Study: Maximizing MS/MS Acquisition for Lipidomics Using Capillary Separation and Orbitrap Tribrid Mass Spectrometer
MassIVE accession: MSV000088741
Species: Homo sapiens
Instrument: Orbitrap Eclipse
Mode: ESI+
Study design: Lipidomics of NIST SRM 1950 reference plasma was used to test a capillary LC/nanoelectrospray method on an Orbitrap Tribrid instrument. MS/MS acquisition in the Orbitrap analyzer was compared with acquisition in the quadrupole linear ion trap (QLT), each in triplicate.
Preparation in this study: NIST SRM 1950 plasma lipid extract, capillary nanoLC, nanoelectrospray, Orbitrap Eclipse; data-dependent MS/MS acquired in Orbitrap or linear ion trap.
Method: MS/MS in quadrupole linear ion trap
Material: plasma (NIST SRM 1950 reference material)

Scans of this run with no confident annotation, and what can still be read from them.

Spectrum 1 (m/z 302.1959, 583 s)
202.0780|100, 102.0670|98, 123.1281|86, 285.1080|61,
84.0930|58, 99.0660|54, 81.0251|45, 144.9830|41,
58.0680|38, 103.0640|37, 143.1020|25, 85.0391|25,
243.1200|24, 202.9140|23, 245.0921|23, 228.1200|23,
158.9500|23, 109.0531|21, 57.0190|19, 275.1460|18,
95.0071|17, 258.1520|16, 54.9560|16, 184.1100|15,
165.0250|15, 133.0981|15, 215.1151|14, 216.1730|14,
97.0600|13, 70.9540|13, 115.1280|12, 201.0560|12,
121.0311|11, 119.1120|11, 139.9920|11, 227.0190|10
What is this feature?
Not annotated.

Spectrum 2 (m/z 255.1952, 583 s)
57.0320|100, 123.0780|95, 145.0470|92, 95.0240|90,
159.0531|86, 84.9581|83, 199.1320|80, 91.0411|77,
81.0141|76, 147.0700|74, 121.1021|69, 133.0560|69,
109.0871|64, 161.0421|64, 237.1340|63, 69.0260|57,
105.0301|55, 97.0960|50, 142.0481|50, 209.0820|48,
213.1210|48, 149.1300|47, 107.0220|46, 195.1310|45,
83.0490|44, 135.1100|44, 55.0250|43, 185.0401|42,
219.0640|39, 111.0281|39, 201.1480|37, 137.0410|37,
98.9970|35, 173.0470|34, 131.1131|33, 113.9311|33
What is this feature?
Neutral losses: C4H8 to 199.1320.

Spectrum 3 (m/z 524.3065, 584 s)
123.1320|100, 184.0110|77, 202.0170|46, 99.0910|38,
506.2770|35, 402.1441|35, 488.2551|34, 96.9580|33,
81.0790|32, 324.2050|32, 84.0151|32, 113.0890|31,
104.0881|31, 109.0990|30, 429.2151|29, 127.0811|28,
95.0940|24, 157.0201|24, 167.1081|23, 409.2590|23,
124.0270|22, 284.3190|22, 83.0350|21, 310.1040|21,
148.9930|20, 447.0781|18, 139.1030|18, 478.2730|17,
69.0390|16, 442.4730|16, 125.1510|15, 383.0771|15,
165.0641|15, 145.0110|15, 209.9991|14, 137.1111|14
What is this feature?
Unassigned.

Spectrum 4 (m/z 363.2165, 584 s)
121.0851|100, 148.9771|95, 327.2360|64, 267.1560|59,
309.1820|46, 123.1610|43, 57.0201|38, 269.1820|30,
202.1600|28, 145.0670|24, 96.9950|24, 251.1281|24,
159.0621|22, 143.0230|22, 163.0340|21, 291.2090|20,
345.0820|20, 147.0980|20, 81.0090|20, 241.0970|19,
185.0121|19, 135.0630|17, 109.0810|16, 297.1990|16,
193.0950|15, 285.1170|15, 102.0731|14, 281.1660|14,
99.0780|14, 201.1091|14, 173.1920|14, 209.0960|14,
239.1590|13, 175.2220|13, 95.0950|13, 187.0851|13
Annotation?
Best ion formula, uncertain: C21H31O5+. Some main peaks are unassigned, so the spectrum may be mixed.

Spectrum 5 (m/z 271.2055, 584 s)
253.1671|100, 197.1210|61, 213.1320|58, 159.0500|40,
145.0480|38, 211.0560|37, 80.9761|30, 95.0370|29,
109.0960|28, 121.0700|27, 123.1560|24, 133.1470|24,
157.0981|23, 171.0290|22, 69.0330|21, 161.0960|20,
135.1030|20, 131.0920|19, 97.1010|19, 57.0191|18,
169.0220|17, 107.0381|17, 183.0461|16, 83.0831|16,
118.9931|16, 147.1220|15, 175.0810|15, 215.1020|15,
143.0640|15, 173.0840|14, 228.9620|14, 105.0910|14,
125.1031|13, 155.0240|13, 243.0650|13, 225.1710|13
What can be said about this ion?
No annotation.

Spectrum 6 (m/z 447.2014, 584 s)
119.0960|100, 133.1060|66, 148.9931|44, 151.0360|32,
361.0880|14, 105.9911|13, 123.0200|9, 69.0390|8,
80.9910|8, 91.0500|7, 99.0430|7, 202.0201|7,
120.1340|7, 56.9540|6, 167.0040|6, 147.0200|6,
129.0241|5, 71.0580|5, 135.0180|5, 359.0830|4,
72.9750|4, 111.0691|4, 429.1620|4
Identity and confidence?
Best ion formula, uncertain: C24H31O8+. Some main peaks are unassigned, so the spectrum may be mixed.

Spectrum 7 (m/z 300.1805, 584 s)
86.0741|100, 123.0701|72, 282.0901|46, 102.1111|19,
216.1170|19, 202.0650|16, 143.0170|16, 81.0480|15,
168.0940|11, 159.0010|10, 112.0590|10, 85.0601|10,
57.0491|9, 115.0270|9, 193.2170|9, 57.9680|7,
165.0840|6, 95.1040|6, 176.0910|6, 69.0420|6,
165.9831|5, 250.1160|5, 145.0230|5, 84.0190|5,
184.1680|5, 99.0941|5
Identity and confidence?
Best ion formula, uncertain: C15H26NO5+. A better scan would help confirm this. Some main peaks are unassigned, so the spectrum may be mixed.

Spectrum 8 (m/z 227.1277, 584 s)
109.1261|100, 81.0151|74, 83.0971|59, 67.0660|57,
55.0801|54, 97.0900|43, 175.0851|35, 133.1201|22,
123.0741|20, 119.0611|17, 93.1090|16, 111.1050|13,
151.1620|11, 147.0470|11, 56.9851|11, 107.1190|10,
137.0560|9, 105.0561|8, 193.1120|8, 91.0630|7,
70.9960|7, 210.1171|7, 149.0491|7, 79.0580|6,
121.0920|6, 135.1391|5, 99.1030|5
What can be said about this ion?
The ion is C12H19O4+. A better scan would help confirm this. Some main peaks are unassigned, so the spectrum may be mixed.

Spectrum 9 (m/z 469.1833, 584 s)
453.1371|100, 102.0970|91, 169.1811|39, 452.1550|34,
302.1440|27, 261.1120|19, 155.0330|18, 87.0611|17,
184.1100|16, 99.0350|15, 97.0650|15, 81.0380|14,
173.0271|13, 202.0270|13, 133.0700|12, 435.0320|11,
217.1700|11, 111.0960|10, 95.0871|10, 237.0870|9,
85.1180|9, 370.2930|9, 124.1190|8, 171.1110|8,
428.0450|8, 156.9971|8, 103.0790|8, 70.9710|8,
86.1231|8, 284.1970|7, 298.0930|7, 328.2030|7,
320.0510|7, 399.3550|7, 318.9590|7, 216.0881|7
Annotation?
Best ion formula, uncertain: C24H30NaO8+. A better scan would help confirm this. Some main peaks are unassigned, so the spectrum may be mixed.

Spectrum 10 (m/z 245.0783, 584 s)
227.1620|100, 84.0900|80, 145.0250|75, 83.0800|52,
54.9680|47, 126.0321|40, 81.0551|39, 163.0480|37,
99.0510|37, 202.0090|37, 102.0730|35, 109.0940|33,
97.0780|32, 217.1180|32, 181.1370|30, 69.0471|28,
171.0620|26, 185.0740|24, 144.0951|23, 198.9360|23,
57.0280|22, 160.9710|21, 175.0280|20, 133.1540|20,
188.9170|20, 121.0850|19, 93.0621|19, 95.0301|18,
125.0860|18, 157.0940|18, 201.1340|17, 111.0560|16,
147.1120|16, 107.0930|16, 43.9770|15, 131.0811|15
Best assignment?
Best ion formula, uncertain: C12H14NaO4+. Some main peaks are unassigned, so the spectrum may be mixed.

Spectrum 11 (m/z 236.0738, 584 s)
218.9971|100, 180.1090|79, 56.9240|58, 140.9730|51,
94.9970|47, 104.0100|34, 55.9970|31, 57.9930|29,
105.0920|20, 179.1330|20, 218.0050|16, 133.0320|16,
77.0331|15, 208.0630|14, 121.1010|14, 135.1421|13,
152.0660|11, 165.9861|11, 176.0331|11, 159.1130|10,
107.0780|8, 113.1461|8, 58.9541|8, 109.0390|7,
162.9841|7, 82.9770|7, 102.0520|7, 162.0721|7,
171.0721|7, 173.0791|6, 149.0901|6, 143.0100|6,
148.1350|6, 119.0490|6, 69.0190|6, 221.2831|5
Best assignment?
Unknown.

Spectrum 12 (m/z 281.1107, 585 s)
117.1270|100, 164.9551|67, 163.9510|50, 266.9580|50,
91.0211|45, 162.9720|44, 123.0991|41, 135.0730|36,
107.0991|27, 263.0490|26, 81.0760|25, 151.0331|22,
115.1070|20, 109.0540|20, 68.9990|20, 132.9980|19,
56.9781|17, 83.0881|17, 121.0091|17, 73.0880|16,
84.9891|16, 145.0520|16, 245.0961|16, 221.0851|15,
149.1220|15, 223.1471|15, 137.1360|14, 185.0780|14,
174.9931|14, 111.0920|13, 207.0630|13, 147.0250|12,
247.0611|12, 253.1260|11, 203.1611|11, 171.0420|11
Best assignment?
Unknown.

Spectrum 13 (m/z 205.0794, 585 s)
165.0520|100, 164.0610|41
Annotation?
Best ion formula, uncertain: C11H13N2S+. Some main peaks are unassigned, so the spectrum may be mixed.

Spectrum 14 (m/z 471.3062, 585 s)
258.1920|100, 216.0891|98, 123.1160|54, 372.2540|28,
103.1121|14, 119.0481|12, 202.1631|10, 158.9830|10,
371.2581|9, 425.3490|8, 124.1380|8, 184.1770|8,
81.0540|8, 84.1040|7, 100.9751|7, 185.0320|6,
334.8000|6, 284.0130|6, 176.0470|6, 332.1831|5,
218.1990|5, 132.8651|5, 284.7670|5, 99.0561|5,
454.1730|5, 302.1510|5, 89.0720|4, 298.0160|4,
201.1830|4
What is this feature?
No annotation.

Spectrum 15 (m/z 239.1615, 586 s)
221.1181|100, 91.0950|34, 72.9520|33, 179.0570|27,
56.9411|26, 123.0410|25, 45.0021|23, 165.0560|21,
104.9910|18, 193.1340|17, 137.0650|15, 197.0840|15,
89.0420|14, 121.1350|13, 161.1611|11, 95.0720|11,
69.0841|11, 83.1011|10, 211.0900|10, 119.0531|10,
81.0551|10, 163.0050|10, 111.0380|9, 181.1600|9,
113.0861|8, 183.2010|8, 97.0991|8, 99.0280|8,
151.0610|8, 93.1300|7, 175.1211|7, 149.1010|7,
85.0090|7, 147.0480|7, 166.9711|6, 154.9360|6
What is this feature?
Unknown.

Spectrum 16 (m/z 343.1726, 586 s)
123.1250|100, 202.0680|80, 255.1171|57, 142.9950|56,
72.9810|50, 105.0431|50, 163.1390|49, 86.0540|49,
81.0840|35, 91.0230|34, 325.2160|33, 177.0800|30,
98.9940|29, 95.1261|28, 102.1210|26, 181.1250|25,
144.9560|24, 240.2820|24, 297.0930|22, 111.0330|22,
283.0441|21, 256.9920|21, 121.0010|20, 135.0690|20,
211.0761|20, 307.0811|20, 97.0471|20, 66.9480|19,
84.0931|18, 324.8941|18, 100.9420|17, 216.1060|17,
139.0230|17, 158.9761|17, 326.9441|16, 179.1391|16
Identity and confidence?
No annotation.
